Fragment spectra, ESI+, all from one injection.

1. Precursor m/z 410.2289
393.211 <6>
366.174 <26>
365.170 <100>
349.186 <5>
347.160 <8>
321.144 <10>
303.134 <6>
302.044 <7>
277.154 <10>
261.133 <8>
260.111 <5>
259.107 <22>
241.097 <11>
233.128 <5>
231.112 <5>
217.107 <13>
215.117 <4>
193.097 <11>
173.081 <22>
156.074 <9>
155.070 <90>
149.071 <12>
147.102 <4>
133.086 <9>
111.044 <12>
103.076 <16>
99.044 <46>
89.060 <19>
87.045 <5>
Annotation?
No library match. Ranked ion formulas (unconfirmed): C20H32N3O6+ 0.12. Losses from the precursor: C2H7N to 365.170. Low-mass fragments fit 89.060 C4H9O2+. tR 3.2 min.

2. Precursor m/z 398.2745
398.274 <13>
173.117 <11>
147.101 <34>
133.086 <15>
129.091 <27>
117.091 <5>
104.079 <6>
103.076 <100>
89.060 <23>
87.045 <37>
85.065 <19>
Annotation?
Tentatively C=CCOCCOCCOCCOCCOCCOCCOCCOC (C18H36O8, [M+NH4]+). Class: Organooxygen compounds. tR 3.2 min.
Candidates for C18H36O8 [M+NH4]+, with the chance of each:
  C=CCOCCOCCOCCOCCOCCOCCOCCOC (0.69)
  other (0.31)
Peaks:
  85.065 = C5H9O+
  87.045 = C4H7O2+
  89.060 = C4H9O2+
  103.076 = C5H11O2+
  117.091 = C6H13O2+
  129.091 = C7H13O2+
  147.101 = C7H15O3+
  173.117 = C9H17O3+
  398.274 = C18H40NO8+ precursor

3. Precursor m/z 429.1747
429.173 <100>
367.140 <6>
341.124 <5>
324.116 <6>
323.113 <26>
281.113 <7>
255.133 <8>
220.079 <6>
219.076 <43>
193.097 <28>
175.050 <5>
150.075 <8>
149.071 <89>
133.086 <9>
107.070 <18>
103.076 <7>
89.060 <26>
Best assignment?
Likely formula C18H30O10 ([M+Na]+, ion C18H30NaO10+). Class: Carboxylic acids and derivatives. This ion alone may not settle the call. tR 3.2 min.
Peaks:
  89.060 = C4H9O2+
  103.076 = C5H11O2+
  107.070 = C4H11O3+
  429.173 = C18H30NaO10+ precursor

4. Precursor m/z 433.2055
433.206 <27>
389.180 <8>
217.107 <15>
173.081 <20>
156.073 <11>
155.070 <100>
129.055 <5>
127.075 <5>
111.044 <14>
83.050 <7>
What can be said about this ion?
Tentatively 1,4,7,14,17,20-hexaoxacyclohexacosane-8,13,21,26-tetrone, O=C1CCCCC(=O)OCCOCCOC(=O)CCCCC(=O)OCCOCCO1 (C20H32O10, [M+H]+). Class: Carboxylic acids and derivatives. tR 3.2 min.
Candidates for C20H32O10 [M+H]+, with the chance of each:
  1,4,7,14,17,20-hexaoxacyclohexacosane-8,13,21,26-tetrone, O=C1CCCCC(=O)OCCOCCOC(=O)CCCCC(=O)OCCOCCO1 (0.67)
  other (0.33)
Peaks:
  83.050 = C5H7O+
  111.044 = C6H7O2+
  127.075 = C7H11O2+
  129.055 = C6H9O3+
  217.107 = C10H17O5+
  389.180 = C18H29O9+ (C2H4O lost)
  433.206 = C20H33O10+ precursor

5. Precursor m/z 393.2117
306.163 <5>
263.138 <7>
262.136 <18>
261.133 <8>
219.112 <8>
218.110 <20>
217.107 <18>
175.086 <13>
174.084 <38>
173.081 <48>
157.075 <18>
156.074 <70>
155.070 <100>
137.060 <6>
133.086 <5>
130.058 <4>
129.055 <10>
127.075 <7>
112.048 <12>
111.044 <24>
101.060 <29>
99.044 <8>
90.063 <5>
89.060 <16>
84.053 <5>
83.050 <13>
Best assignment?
Likely formula C18H32O9 ([M+H]+, ion C18H33O9+). tR 3.2 min.
Peaks:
  83.050 = C5H7O+
  89.060 = C4H9O2+
  99.044 = C5H7O2+
  101.060 = C5H9O2+
  111.044 = C6H7O2+
  127.075 = C7H11O2+
  129.055 = C6H9O3+
  137.060 = C8H9O2+
  217.107 = C10H17O5+ (C8H16O4 lost)
  261.133 = C12H21O6+ (C6H12O3 lost)

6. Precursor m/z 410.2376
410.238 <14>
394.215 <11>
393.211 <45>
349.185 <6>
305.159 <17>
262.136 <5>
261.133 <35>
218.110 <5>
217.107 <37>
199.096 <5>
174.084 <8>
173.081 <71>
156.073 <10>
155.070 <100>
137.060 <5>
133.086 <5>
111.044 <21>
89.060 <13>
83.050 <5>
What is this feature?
Likely formula C18H32O9 ([M+NH4]+, ion C18H36NO9+). tR 3.3 min.
Candidates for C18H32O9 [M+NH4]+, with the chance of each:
  O=C1CCCCC(=O)OCCOCCOCCOCCOCCOCCO1 (in silico) (0.12)
  other (0.88)
Peaks:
  83.050 = C5H7O+
  89.060 = C4H9O2+
  111.044 = C6H7O2+
  137.060 = C8H9O2+
  199.096 = C10H15O4+
  217.107 = C10H17O5+ (C8H19NO4 lost)
  261.133 = C12H21O6+ (C6H15NO3 lost)
  305.159 = C14H25O7+ (C4H11NO2 lost)
  349.185 = C16H29O8+ (C2H7NO lost)
  393.211 = C18H33O9+ (NH3 lost)
  410.238 = C18H36NO9+ precursor

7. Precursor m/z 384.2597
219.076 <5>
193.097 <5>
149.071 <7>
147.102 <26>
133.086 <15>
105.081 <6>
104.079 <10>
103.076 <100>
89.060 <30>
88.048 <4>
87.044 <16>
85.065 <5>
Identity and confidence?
Tentative composition C17H38NO8+. Class: Organooxygen compounds. tR 3.3 min.
Candidates, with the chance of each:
  COCCOCCOCCOCCOCCOCCOCCOCCN as [M+H]+ (0.25)
  COCCOCCOCCOCCOCCOCCOCCC(C)=O as [M+NH4]+ (0.06)
  C=COCCOCCOCCOCCOCCOCCOCCOC as [M+NH4]+ (0.04)
  other (0.65)
Peaks:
  85.065 = C5H9O+
  87.044 = C4H7O2+
  89.060 = C4H9O2+
  103.076 = C5H11O2+
  147.102 = C7H15O3+

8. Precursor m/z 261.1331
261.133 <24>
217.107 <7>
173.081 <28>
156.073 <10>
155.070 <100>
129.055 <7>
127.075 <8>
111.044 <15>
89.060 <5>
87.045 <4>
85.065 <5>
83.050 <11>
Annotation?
Tentative composition C12H21O6+. Possibly formed in the source. tR 3.3 min.
Peaks:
  83.050 = C5H7O+ (C7H14O5 lost)
  85.065 = C5H9O+ (C7H12O5 lost)
  87.045 = C4H7O2+ (C8H14O4 lost)
  89.060 = C4H9O2+ (C8H12O4 lost)
  111.044 = C6H7O2+ (C6H14O4 lost)
  127.075 = C7H11O2+ (C5H10O4 lost)
  129.055 = C6H9O3+ (C6H12O3 lost)
  217.107 = C10H17O5+ (C2H4O lost)
  261.133 = C12H21O6+ precursor

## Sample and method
Species: Homo sapiens
MS platform: Q Exactive
Study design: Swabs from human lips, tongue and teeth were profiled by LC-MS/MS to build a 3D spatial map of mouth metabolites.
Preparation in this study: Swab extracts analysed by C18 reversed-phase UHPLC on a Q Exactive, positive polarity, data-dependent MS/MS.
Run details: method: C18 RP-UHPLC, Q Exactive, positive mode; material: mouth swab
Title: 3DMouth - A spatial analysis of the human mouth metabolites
Tags: Human, Swab, Mouth, Teeth
MassIVE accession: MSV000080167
